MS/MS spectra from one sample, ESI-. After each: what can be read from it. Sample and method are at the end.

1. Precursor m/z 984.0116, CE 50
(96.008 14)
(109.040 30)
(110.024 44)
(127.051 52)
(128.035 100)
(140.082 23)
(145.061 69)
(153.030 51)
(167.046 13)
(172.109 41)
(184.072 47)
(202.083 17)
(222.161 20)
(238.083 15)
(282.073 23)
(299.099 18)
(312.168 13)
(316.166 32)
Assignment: Small ions: 172.109 C7H14N3O2-, 153.030 C6H5N2O3-, 145.061 C5H9N2O3-, 140.082 C6H10N3O-, 128.035 C5H6NO3-, 127.051 C5H7N2O2-, 110.024 C5H4NO2-, 109.040 C5H5N2O-, 96.008 C4H2NO2-.

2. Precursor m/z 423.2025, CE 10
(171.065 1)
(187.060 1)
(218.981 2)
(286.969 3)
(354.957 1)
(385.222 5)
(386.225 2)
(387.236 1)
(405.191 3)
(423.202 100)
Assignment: Best ion formula, uncertain: C22H31O8-.

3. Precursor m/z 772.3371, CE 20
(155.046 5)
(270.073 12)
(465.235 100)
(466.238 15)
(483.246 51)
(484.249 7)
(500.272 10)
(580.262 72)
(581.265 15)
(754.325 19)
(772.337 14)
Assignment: Neutral losses: H2O to 754.325. Small ions: 155.046 C6H7N2O3-.

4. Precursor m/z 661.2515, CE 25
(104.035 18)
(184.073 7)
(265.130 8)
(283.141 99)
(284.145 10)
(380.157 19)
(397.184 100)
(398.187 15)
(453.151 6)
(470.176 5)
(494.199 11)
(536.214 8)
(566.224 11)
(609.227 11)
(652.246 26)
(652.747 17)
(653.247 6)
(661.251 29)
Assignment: Small ions: 104.035 C3H6NO3-. Candidate ion formulas, none certain: C34H37N4O10-, score 0.19.

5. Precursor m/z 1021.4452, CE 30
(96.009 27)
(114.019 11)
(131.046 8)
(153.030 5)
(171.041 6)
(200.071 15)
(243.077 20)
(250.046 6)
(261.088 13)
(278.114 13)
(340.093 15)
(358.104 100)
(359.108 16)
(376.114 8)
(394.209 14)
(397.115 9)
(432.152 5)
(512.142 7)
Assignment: Small ions: 171.041 C6H7N2O4-, 153.030 C6H5N2O3-, 114.019 C4H4NO3-, 96.009 C4H2NO2-.

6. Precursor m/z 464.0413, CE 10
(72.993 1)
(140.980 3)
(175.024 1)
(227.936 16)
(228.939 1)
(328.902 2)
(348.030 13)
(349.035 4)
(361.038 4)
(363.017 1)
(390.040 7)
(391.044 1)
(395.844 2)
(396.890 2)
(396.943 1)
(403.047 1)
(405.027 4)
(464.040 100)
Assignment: Neutral losses: C2H2O3 to 390.040. Small ions: 72.993 C2HO3-.

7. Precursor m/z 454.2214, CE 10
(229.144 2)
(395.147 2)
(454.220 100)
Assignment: Tentatively the lipid LPC 11:1;O2 (C19H38NO9P, [M-H]-). A better scan would help confirm this.
Fragment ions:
  454.220: precursor
  395.147: C16H28O9P- (C3H9N lost)
  229.144: C12H21O4-

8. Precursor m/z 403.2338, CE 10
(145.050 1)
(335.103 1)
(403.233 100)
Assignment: Best ion formula, uncertain: C20H35O8-.
Fragment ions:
  403.233: precursor
  145.050: C6H9O4-

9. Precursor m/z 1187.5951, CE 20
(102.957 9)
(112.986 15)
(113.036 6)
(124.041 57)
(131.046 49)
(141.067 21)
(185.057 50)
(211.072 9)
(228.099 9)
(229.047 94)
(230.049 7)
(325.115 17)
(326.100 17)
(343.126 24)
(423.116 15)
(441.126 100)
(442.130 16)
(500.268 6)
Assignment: Small ions: 141.067 C6H9N2O2-, 124.041 C6H6NO2-, 113.036 C4H5N2O2-.

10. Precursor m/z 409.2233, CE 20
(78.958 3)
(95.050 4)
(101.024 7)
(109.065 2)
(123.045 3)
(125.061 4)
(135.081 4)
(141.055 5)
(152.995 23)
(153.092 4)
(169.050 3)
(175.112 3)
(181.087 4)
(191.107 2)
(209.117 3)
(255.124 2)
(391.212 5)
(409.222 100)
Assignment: C22H33O7-; most likely C22H34O7 as [M-H]-. No structure assigned.
Fragment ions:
  409.222: precursor
  391.212: C22H31O6- (H2O lost)
  255.124: C13H19O5-
  209.117: C12H17O3-
  191.107: C12H15O2-
  181.087: C10H13O3-
  175.112: C12H15O-
  169.050: C8H9O4-
  153.092: C9H13O2-
  141.055: C7H9O3-
  135.081: C9H11O-
  125.061: C7H9O2-
  123.045: C7H7O2-
  109.065: C7H9O-
  101.024: C4H5O3-
  95.050: C6H7O-

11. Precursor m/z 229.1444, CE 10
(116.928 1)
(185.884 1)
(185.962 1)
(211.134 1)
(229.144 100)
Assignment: C12H21O4-; most likely C12H22O4 as [M-H]-. No structure assigned.

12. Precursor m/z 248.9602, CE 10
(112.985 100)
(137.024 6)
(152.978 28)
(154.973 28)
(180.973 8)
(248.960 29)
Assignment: Reads as inorganic or metal-containing ion. A better scan would help confirm this.

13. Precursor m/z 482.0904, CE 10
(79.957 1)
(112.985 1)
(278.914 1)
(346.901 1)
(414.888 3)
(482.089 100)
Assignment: Reads as inorganic or metal-containing ion.

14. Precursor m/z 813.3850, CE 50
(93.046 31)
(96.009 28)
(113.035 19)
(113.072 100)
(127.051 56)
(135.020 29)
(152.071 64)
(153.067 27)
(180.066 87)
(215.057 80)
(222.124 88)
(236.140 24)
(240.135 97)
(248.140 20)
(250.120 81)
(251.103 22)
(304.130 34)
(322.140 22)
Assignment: Small ions: 153.067 C7H9N2O2-, 152.071 C8H10NO2-, 127.051 C5H7N2O2-, 113.072 C5H9N2O-, 113.035 C4H5N2O2-, 96.009 C4H2NO2-, 93.046 C5H5N2-.

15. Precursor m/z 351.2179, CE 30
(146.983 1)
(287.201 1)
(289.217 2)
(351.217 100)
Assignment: C20H31O5-; most likely C20H32O5 as [M-H]-. No structure assigned.
Fragment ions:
  351.217: precursor
  289.217: C19H29O2- (CH2O3 lost)
  287.201: C19H27O2- (CH2O2 + H2O lost)

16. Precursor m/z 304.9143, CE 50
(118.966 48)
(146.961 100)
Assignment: Reads as inorganic or metal-containing ion.

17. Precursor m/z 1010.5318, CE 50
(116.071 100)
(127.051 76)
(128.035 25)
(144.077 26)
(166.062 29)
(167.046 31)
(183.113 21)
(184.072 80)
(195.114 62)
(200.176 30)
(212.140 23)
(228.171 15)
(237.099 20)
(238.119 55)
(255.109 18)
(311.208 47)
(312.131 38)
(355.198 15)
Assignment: Small ions: 144.077 C5H10N3O2-, 128.035 C5H6NO3-, 127.051 C5H7N2O2-, 116.071 C5H10NO2-.

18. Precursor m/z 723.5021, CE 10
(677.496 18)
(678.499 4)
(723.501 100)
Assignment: Best ion formula, uncertain: C37H67N6O8-. A better scan would help confirm this.
Fragment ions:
  723.501: precursor
  677.496: C36H65N6O6- (CH2O2 lost)

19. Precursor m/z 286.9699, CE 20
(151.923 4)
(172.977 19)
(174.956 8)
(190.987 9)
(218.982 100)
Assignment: Reads as inorganic or metal-containing ion.

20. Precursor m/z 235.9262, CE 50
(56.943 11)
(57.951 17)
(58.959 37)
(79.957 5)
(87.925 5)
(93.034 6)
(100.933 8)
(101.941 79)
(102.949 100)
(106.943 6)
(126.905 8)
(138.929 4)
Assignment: Reads as inorganic or metal-containing ion.

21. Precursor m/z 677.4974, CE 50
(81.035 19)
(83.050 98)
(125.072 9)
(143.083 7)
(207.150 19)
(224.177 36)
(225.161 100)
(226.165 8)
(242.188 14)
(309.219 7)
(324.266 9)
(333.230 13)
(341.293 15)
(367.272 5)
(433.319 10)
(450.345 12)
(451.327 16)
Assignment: Best ion formula, uncertain: C36H65N6O6-.
Fragment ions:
  451.327: C24H43N4O4-
  450.345: C24H44N5O3-
  433.319: C24H41N4O3-
  367.272: C19H35N4O3-
  341.293: C18H37N4O2-
  333.230: C18H29N4O2-
  324.266: C18H34N3O2-
  309.219: C17H29N2O3-
  242.188: C12H24N3O2-
  225.161: C12H21N2O2-
  224.177: C12H22N3O-
  207.150: C12H19N2O-
  143.083: C6H11N2O2-
  125.072: C6H9N2O-
  83.050: C5H7O-
  81.035: C5H5O-

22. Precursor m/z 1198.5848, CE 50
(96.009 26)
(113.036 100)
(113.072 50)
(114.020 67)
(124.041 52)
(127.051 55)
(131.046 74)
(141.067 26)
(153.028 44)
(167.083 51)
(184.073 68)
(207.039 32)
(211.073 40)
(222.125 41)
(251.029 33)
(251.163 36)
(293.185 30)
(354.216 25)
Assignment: Best ion formula, uncertain: C52H84N11O21-.
Fragment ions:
  293.185: C12H21N8O-
  251.163: C11H19N6O-
  222.125: C11H16N3O2-
  184.073: C7H10N3O3-
  167.083: C8H11N2O2-
  141.067: C6H9N2O2-
  131.046: C4H7N2O3-
  127.051: C5H7N2O2-
  124.041: C6H6NO2-
  114.020: C4H4NO3-
  113.072: C5H9N2O-
  113.036: C4H5N2O2-
  96.009: C4H2NO2-
Candidates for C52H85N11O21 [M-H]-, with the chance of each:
  0.04 CCCCCCCCCCCC(OC1OCC(O)C(O)C1O)C(O)C(O)CC1CC(=O)NC(CO)C(=O)NC(C(O)c2ccc(O)cc2)C(=O)NCCC(N)C(=O)NCC(=O)NC(CC(N)=O)C(=O)NC(CO)C(=O)NC(CC(N)=O)C(=O)N1
  0.04 Burkholdines 1119, CCCCCCCCCCCC(OC1OCC(O)C(O)C1O)C(O)C(O)CC1CC(=O)NC(CO)C(=O)NC(C(O)c2ccc(O)cc2)C(=O)NC(CCN)C(=O)NCC(=O)NC(CC(N)=O)C(=O)NC(CO)C(=O)NC(CC(N)=O)C(=O)N1
  0.04 CCCCCCCCCCCC(C(O)C(O)CC1CC(=O)NC(CO)C(=O)NC(C(O)c2ccc(O)cc2)C(=O)NC(CCN)C(=O)NCC(=O)NC(CC(N)=O)C(=O)NC(CO)C(=O)NC(C(O)C(N)=O)C(=O)N1)C1OCC(O)C(O)C1O
  0.88 something else

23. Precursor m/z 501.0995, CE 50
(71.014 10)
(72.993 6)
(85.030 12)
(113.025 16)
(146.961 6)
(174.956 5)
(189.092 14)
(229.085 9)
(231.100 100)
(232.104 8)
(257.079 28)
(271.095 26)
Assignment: Small ions: 113.025 C5H5O3-, 85.030 C4H5O2-, 72.993 C2HO3-, 71.014 C3H3O2-.

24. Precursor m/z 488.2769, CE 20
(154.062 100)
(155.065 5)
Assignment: Best ion formula, uncertain: C26H38N3O6-.
Fragment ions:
  154.062: C6H8N3O2-

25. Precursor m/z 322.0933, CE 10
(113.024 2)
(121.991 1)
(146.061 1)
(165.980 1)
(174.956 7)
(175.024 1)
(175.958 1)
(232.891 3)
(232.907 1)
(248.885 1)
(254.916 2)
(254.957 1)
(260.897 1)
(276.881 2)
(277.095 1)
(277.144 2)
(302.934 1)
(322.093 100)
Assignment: Neutral losses: C6H8O6 to 146.061. Small ions: 113.024 C5H5O3-.

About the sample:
Species named by the depositors: Homo sapiens
Data set: Recurrent unidentified spectra of human plasma (consensus spectra)
